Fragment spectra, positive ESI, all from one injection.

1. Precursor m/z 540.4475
**trace (0-10%)** 57.070 [C4H9+] / 71.086 [C5H11+] / 264.124 / 322.185 / 395.255 / 396.257
**minor (10-30%)** 177.112 / 321.181 / 327.202 [C14H31O8+]
**major (30-70%)** 133.086
**dominant (70-100%)** 89.060
-> Tentatively CCCCCCCCCCCCCCOCCOCCOCCOCCOCCOCCOCCO or a related isomer (C28H58O8, [M+NH4]+). Class: Organooxygen compounds. Estimated probability 0.57. Eluted at 381 s.
Chance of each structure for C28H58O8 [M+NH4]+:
  CCCCCCCCCCCCCCOCCOCCOCCOCCOCCOCCOCCO 0.57
  none of these 0.43

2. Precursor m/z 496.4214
**trace (0-10%)** 59.050 [C3H7O+] / 206.118 / 250.144 / 294.134
**minor (10-30%)** 57.070 [C4H9+] / 71.086 [C5H11+] / 177.112 / 234.113 / 252.123
**major (30-70%)** 133.086 / 283.176 [C12H27O7+]
**dominant (70-100%)** 89.060
-> Ion C26H58NO7+, likely [M+NH4]+ of C26H54O7; structure open. Estimated probability 0.75. Eluted at 381 s.
Chance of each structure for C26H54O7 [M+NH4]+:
  3,6,9,12,15,18-Hexaoxadotriacontan-1-ol, CCCCCCCCCCCCCCOCCOCCOCCOCCOCCOCCO 0.16
  CCCCCCCCCCCCC(C)OCCOCCOCCOCCOCCOCCO (in silico) 0.07
  none of these 0.77

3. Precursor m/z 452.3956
**trace (0-10%)** 85.101 [C6H13+] / 90.063 / 151.097 [C6H15O4+] / 177.113 / 240.153 / 259.242 / 311.246
**minor (10-30%)** 57.070 [C4H9+] / 71.086 [C5H11+]
**major (30-70%)** 133.086 / 239.149 [C10H23O6+]
**dominant (70-100%)** 89.060
-> Likely CCCCCCCCCCCCCCOCCOCCOCCOCCOCCO or a close isomer (C24H50O6, [M+NH4]+). Class: Organooxygen compounds. Estimated probability 0.73. Eluted at 382 s.
Chance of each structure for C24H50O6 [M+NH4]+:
  CCCCCCCCCCCCCCOCCOCCOCCOCCOCCO 0.73
  none of these 0.27

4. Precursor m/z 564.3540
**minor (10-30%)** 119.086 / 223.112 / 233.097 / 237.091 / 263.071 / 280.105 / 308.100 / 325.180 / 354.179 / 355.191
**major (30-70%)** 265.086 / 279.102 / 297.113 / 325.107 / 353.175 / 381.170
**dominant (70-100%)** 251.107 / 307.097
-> By mass alone: 119.086 C9H11+. Formula: undetermined. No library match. Eluted at 382 s.

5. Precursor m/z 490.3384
**trace (0-10%)** 57.070 [C4H9+] / 71.086 [C5H11+] / 95.086 [C7H11+] / 163.112 [C11H15O+] / 184.069 / 186.084 / 223.133 [C13H19O3+] / 227.092 [C11H15O5+] / 237.112 [C13H17O4+]
**minor (10-30%)** 121.065 [C8H9O+] / 183.065 [C9H11O4+] / 191.107 [C12H15O2+] / 241.144 [C13H21O4+] / 251.128 [C14H19O4+] / 297.134
**major (30-70%)** 139.076 [C8H11O2+] / 167.071 [C9H11O3+]
**dominant (70-100%)** 185.081 [C9H13O4+]
-> Ion C25H48NO8+, likely [M+NH4]+ of C25H44O8; structure open. Estimated probability 0.77. Eluted at 382 s.

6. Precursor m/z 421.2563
**trace (0-10%)** 179.118
**minor (10-30%)** 57.070 [C4H9+] / 71.086 [C5H11+] / 83.049 [C5H7O+] / 87.044 [C4H7O2+] / 89.060 / 99.044 [C5H7O2+] / 109.101 [C8H13+] / 127.039 [C6H7O3+] / 149.024 [C8H5O3+] / 163.097 [C7H15O4+] / 172.141 / 309.132 [C14H22NaO6+]
**major (30-70%)** 127.112 [C8H15O+] / 153.055 [C8H9O3+] / 171.065 [C8H11O4+] / 171.138 [C10H19O2+]
**dominant (70-100%)** 421.256 [C22H38NaO6+ (precursor)]
-> Best ion formula, uncertain: C22H38NaO6+. This ion alone may not settle the call. Estimated probability 0.68. Eluted at 383 s.

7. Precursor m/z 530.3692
**trace (0-10%)** 71.086 [C5H11+] / 120.089 / 135.081 [C9H11O+] / 153.055 [C8H9O3+] / 193.050 [C10H9O4+] / 207.065 [C11H11O4+] / 209.081 [C11H13O4+] / 211.060 [C10H11O5+] / 235.061 [C12H11O5+]
**minor (10-30%)** 133.065 [C9H9O+] / 163.076 [C10H11O2+] / 181.050 [C9H9O4+] / 213.076 [C10H13O5+] / 253.071 [C12H13O6+]
**dominant (70-100%)** 119.086 [C9H11+]
-> Best ion formula, uncertain: C28H52NO8+. Estimated probability 0.54. Eluted at 383 s.

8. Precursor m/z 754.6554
**minor (10-30%)** 55.055 [C4H7+] / 86.097 / 97.101 [C7H13+] / 121.101 [C9H13+] / 123.117 [C9H15+] / 135.117 [C10H15+] / 146.982 / 411.348 [C25H47O4+]
**major (30-70%)** 67.055 [C5H7+] / 69.070 [C5H9+] / 71.086 [C5H11+] / 83.086 [C6H11+] / 85.101 [C6H13+] / 109.101 [C8H13+] / 439.378 [C27H51O4+]
**dominant (70-100%)** 57.070 [C4H9+] / 81.070 [C6H9+] / 95.086 [C7H11+]
-> Best ion formula, uncertain: C45H88NO7+. Eluted at 383 s.

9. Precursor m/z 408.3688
**trace (0-10%)** 57.070 [C4H9+] / 71.086 [C5H11+] / 81.019 [CH5O4+] / 85.101 [C6H13+] / 107.070 [C4H11O3+] / 151.097 [C6H15O4+] / 177.112 / 196.126 / 222.113
**major (30-70%)** 133.086
**dominant (70-100%)** 89.060 / 195.123 [C8H19O5+]
-> Tentatively 2-[2-[2-(2-tetradecoxyethoxy)ethoxy]ethoxy]ethanol, CCCCCCCCCCCCCCOCCOCCOCCOCCO or a related isomer (C22H46O5, [M+NH4]+). Class: Organooxygen compounds. Estimated probability 0.63. Eluted at 384 s.
Chance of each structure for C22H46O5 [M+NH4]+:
  2-[2-[2-(2-tetradecoxyethoxy)ethoxy]ethoxy]ethanol, CCCCCCCCCCCCCCOCCOCCOCCOCCO 0.63
  none of these 0.37

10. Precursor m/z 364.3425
**trace (0-10%)** 57.070 [C4H9+] / 71.086 [C5H11+] / 107.070 [C4H11O3+] / 152.100
**minor (10-30%)** 133.086
**dominant (70-100%)** 89.060 / 151.097 [C6H15O4+]
-> Tentatively 2-[2-(2-tetradecoxyethoxy)ethoxy]ethanol, CCCCCCCCCCCCCCOCCOCCOCCO or a related isomer (C20H42O4, [M+NH4]+). Class: Organooxygen compounds. Estimated probability 0.60. Eluted at 385 s.
Chance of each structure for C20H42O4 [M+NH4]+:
  2-[2-(2-tetradecoxyethoxy)ethoxy]ethanol, CCCCCCCCCCCCCCOCCOCCOCCO 0.60
  none of these 0.40

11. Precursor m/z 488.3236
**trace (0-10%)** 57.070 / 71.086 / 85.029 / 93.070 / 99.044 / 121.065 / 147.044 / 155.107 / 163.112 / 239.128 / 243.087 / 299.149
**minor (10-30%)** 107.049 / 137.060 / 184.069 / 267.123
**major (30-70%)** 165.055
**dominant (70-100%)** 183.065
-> By mass alone: 163.112 C11H15O+, 155.107 C9H15O2+, 137.060 C8H9O2+, 121.065 C8H9O+, 107.049 C7H7O+, 99.044 C5H7O2+, 93.070 C7H9+, 85.029 C4H5O2+, 71.086 C5H11+, 57.070 C4H9+. Formula: undetermined. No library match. Eluted at 386 s.

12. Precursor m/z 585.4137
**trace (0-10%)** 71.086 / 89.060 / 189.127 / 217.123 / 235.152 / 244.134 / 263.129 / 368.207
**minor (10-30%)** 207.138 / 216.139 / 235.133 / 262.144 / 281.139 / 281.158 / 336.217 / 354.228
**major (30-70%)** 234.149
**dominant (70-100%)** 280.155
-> By mass alone: 89.060 C4H9O2+, 71.086 C5H11+. Formula: undetermined. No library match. Eluted at 386 s.

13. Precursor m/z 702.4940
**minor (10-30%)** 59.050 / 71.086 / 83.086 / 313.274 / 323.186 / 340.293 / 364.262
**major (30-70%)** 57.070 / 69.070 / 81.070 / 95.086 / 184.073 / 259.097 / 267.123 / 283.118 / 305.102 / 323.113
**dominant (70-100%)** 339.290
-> Tentative formulas, best first: C41H68NO8+, score 0.72. Top candidate: [M+H]+ of C41H67NO8. Assuming C41H68NO8+: fragment formulas: 339.290 C21H39O3+, 323.186 C18H27O5+, 323.113 C16H19O7+, 313.274 C19H37O3+, 305.102 C16H17O6+, 283.118 C14H19O6+, 267.123 C14H19O5+, 259.097 C15H15O4+, 95.086 C7H11+, 83.086 C6H11+, 81.070 C6H9+, 71.086 C5H11+, 69.070 C5H9+, 59.050 C3H7O+, 57.070 C4H9+. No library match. Eluted at 387 s.

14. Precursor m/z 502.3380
**trace (0-10%)** 135.081 [C9H11O+] / 161.060 [C10H9O2+] / 180.074 / 203.107 [C13H15O2+] / 309.134
**minor (10-30%)** 133.065 [C9H9O+] / 151.076 [C9H11O2+] / 198.084 / 239.092 [C12H15O5+] / 253.144 [C14H21O4+]
**major (30-70%)** 179.070 [C10H11O3+]
**dominant (70-100%)** 197.081 [C10H13O4+]
-> Best ion formula, uncertain: C26H48NO8+. Estimated probability 0.56. Eluted at 389 s.

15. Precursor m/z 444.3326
**trace (0-10%)** 123.117 [C9H15+] / 172.069
**minor (10-30%)** 57.070 [C4H9+] / 59.061 / 69.070 [C5H9+] / 71.086 [C5H11+] / 81.070 [C6H9+] / 95.086 [C7H11+] / 109.101 [C8H13+] / 125.024 [C6H5O3+] / 125.060 [C7H9O2+] / 135.044 [C8H7O2+] / 165.091 [C10H13O2+] / 169.050 [C8H9O4+]
**major (30-70%)** 167.034 [C8H7O4+] / 227.128 [C12H19O4+]
**dominant (70-100%)** 153.055 [C8H9O3+] / 171.065 [C8H11O4+]
-> Ion C24H46NO6+, likely [M+NH4]+ of C24H42O6; structure open. Class: Fatty Acyls. This scan alone may not settle the call. Estimated probability 0.92. Eluted at 390 s.
Chance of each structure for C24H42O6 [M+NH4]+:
  CCCCCC=CCC(OC(C)=O)C(CCCCCCCC(=O)OCC)OC(C)=O (in silico) 0.13
  none of these 0.87

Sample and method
Species: Mus musculus
Mass spectrometer: Q Exactive
Method: C18 positive mode DDA Q Exactive
Study: Maternal Infant Mouse Antibiotics
Accession: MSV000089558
